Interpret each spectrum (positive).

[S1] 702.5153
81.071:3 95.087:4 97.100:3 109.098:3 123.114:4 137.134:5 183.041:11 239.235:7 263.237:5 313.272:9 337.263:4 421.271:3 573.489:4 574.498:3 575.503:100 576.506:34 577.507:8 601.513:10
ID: [M+H]+ of C39H73O8P; a weak lead is 1-palmitoyl-2-linoleoyl-glycero-3-phosphoethanol, CCCCCC=CCC=CCCCCCCCC(=O)OC(COC(=O)CCCCCCCCCCCCCCC)COP(=O)(O)OCC or something close to it. What was isolated is the M+1 isotope of that ion. Confidence 0.60. Observed at 557 s.

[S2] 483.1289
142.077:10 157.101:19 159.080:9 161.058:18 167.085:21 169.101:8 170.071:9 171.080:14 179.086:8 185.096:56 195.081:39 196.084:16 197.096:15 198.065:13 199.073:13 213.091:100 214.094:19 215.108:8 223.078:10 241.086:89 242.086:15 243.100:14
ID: Likely lactucopicrin, C=C1C(=O)OC2C3C(COC(=O)C(=O)O)=CC(=O)C3=C(C)CC(OC(=O)Cc3ccc(O)cc3)C12 or a close isomer (C25H22O10, [M+H]+). Confidence 0.80. Observed at 272 s.
Peak formulas, by exact mass: 157.101 C12H13+ | 159.080 C11H11O+ | 167.085 C13H11+ | 169.101 C13H13+ | 171.080 C12H11O+ | 179.086 C14H11+ | 185.096 C13H13O+ | 195.081 C14H11O+ | 197.096 C14H13O+ | 213.091 C14H13O2+ | 215.108 C14H15O2+ | 241.086 C15H13O3+
Ranked candidates for C25H22O10 [M+H]+: lactucopicrin, C=C1C(=O)OC2C3C(COC(=O)C(=O)O)=CC(=O)C3=C(C)CC(OC(=O)Cc3ccc(O)cc3)C12: 48% | none of these: 52%

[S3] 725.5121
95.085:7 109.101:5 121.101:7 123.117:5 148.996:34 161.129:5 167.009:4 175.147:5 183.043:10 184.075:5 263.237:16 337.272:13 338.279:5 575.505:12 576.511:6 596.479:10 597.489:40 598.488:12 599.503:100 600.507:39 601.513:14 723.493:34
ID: Ion C41H74O8P+, likely [M+H]+ of C41H73O8P; structure open. Likely class: Glycerophospholipids. Confidence 0.88. Observed at 550 s.
Peak formulas, by exact mass: 95.085 C7H11+ | 109.101 C8H13+ | 121.101 C9H13+ | 123.117 C9H15+ | 175.147 C13H19+ | 337.272 C21H37O3+ | 575.505 C37H67O4+ | 599.503 C39H67O4+
Ranked candidates for C41H73O8P [M+H]+: CCCCCC=CCC=CCCCCCCCC(=O)OCC(COP(=O)(O)OCC)OC(=O)CCCCCCCC=CCC=CCCCCC: 30% | CCC=CCC=CCC=CCCCCCCCCCC(=O)OC(COC(=O)CCCCCCCC=CCCCCCC)COP(=O)(O)OCC: 7% | CCCCC=CCC=CCCCCCCCC(=O)OCC(COP(=O)(O)OCC)OC(=O)CCCCCCCC=CCC=CCCCCCC: 3% | none of these: 60%

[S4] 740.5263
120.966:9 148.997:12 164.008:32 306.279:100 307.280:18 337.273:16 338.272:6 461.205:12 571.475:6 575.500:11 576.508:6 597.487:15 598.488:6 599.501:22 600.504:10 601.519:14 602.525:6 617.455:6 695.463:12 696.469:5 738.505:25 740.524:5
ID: [M+H]+ of C41H74NO8P; a weak lead is LNAPE 18:2/N-18:2, CCCCCC=CCC=CCCCCCCCC(=O)NCCOP(=O)(O)OCC(O)COC(=O)CCCCCCCC=CCC=CCCCCC or something close to it. Likely class: Glycerophospholipids. Confidence 0.64. Observed at 573 s.
Peak formulas, by exact mass: 306.279 C20H36NO+ | 337.273 C21H37O3+ | 576.508 C33H71NO4P+ | 599.501 C39H67O4+ | 601.519 C39H69O4+ | 617.455 C34H66O7P+ | 695.463 C39H68O8P+ | 740.524 C41H75NO8P+ precursor
Ranked candidates for C41H74NO8P [M+H]+: LNAPE 18:2/N-18:2, CCCCCC=CCC=CCCCCCCCC(=O)NCCOP(=O)(O)OCC(O)COC(=O)CCCCCCCC=CCC=CCCCCC: 64% | none of these: 36%

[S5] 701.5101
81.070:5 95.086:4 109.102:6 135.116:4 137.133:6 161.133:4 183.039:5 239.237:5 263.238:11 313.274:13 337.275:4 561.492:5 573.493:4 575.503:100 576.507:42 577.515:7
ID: [M+H]+ of C39H73O8P; a weak lead is 1-palmitoyl-2-linoleoyl-glycero-3-phosphoethanol, CCCCCC=CCC=CCCCCCCCC(=O)OC(COC(=O)CCCCCCCCCCCCCCC)COP(=O)(O)OCC or something close to it. Likely class: Glycerophospholipids. Confidence 0.55. Observed at 540 s.
Peak formulas, by exact mass: 81.070 C6H9+ | 95.086 C7H11+ | 109.102 C8H13+ | 135.116 C10H15+ | 137.133 C10H17+ | 161.133 C12H17+ | 239.237 C16H31O+ | 313.274 C19H37O3+ | 575.503 C37H67O4+
Ranked candidates for C39H73O8P [M+H]+: 1-palmitoyl-2-linoleoyl-glycero-3-phosphoethanol, CCCCCC=CCC=CCCCCCCCC(=O)OC(COC(=O)CCCCCCCCCCCCCCC)COP(=O)(O)OCC: 55% | CCCCCC=CCC=CCCCCCCCC(=O)OCC(COP(=O)(O)OCC)OC(=O)CCCCCCCCCCCCCCC: 13% | CCCCCC=CCC=CCCCCCCCC(=O)OC(COC(=O)C(C)CCCCCCCCCCCCC)COP(=O)(O)OCC: 3% | none of these: 29%

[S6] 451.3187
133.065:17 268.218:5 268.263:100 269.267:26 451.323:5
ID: [M+H]+ of C22H46N2O5S; a weak lead is CCCCCCCCCCCCCC(=O)NCCC[N+](C)(C)CC(O)CS(=O)(=O)[O-] or something close to it. This scan alone may not settle the call. Confidence 0.57. Observed at 376 s.
Peak formulas, by exact mass: 133.065 C9H9O+ | 268.263 C17H34NO+ | 451.323 C22H47N2O5S+ precursor
Ranked candidates for C22H46N2O5S [M+H]+: CCCCCCCCCCCCCC(=O)NCCC[N+](C)(C)CC(O)CS(=O)(=O)[O-]: 57% | none of these: 43%

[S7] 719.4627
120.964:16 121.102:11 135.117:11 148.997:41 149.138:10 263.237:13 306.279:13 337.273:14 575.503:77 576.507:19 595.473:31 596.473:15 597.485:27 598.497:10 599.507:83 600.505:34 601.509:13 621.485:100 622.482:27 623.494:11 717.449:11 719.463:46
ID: Ion C39H69NaO8P+, likely [M+Na]+ of C39H69O8P; structure open. Confidence 0.77. Observed at 559 s.
Peak formulas, by exact mass: 135.117 C10H15+ | 148.997 C2H7NaO4P+ | 597.485 C37H66NaO4+ | 621.485 C39H66NaO4+ | 719.463 C39H69NaO8P+ precursor

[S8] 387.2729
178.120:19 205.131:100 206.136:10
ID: The ion is C20H36N4NaO2+. Confidence 0.98. Observed at 246 s.
Peak formulas, by exact mass: 178.120 C9H17NNaO+ | 205.131 C10H18N2NaO+

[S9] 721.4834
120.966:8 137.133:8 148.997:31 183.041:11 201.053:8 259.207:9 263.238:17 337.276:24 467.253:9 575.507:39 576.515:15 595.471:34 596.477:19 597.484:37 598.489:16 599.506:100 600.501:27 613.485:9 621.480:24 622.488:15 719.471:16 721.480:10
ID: The ion is C39H71NaO8P+. Observed at 551 s.

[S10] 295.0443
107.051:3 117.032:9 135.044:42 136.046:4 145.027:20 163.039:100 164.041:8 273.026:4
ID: The ion is C13H11O8+. Likely class: Cinnamic acids and derivatives. Confidence 1.00. Observed at 222 s.
Peak formulas, by exact mass: 135.044 C8H7O2+ | 163.039 C9H7O3+
Ranked candidates: caftaric acid, O=C(C=Cc1ccc(O)c(O)c1)OC(C(=O)O)C(O)C(=O)O as [M+H-H2O]+: 30% | O=C(O)C=C(OC(=O)C=Cc1ccc(O)c(O)c1)C(=O)O as [M+H]+ (in silico): 8% | none of these: 62%

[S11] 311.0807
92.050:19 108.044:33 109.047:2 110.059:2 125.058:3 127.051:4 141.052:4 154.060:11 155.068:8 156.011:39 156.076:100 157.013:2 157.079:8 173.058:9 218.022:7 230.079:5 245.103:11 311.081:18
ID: Likely Sulfadimethoxine, COc1cc(NS(=O)(=O)c2ccc(N)cc2)nc(OC)n1 (C12H14N4O4S, [M+H]+). Confidence 0.79. Observed at 262 s.
Peak formulas, by exact mass: 92.050 C6H6N+ from *c1ccc(N)cc1 | 108.044 C6H6NO+ | 154.060 C6H8N3O2+ from *Nc1cc(OC)nc(OC)n1 | 156.011 C6H6NO2S+ from *S(=O)(=O)c1ccc(N)cc1 | 156.076 C6H10N3O2+ from *Nc1cc(OC)nc(OC)n1 | 218.022 C6H8N3O4S+ from *S(=O)(=O)Nc1cc(OC)nc(OC)n1 | 245.103 C12H13N4O2+ | 311.081 C12H15N4O4S+ precursor
Ranked candidates for C12H14N4O4S [M+H]+: Sulfadimethoxine, COc1cc(NS(=O)(=O)c2ccc(N)cc2)nc(OC)n1: 79% | sulphamoprine, COc1cc(OC)nc(NS(=O)(=O)c2ccc(N)cc2)n1: 9% | Sulfadoxine, COc1ncnc(NS(=O)(=O)c2ccc(N)cc2)c1OC: 5% | none of these: 7%

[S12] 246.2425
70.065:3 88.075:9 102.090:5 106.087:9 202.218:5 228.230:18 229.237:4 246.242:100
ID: The ion is C14H32NO2+. Observed at 303 s.

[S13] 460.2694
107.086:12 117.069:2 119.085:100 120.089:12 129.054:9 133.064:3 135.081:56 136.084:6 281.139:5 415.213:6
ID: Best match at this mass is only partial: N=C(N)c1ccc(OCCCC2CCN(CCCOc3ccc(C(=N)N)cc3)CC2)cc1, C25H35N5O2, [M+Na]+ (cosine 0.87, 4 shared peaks). No confident formula. Small ions: 135.081 C9H11O+, 119.085 C9H11+, 107.086 C8H11+. Observed at 377 s.

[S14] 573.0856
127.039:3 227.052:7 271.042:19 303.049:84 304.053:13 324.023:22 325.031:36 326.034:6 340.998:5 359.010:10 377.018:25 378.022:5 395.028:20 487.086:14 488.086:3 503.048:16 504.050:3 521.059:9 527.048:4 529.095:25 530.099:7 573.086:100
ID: Likely Quercetin 3-O-malonylglucoside, O=C(O)CC(=O)OCC1OC(Oc2c(-c3ccc(O)c(O)c3)oc3cc(O)cc(O)c3c2=O)C(O)C(O)C1O or a close isomer (C24H22O15, [M+Na]+). Confidence 0.88. Observed at 234 s.
Peak formulas, by exact mass: 227.052 C8H12NaO6+ | 271.042 C9H12NaO8+ | 324.023 C15H9NaO7+• | 325.031 C15H10NaO7+ | 359.010 C9H11O15+ | 503.048 C22H15O14+ | 521.059 C22H17O15+ | 529.095 C23H22NaO13+ | 573.086 C24H22NaO15+ precursor

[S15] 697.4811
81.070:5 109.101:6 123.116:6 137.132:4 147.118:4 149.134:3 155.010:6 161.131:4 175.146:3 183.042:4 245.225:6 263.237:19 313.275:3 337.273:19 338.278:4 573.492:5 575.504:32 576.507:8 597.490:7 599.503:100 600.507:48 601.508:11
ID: A weak lead: PA 36:4, C39H69O8P, [M+H]+. Confidence 0.58. Observed at 570 s.
Peak formulas, by exact mass: 81.070 C6H9+ | 109.101 C8H13+ | 137.132 C10H17+ | 155.010 C3H8O5P+ | 183.042 C5H12O5P+ | 245.225 C18H29+ | 337.273 C21H37O3+ | 575.504 C37H67O4+ | 597.490 C39H65O4+ | 599.503 C39H67O4+

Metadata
Source given for the study: food metagenome
Instrument: maXis
Method: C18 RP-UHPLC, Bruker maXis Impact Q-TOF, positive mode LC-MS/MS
Material: food and beverage
Extract: ethanol
Dataset: Global Foodomics dataset 3500
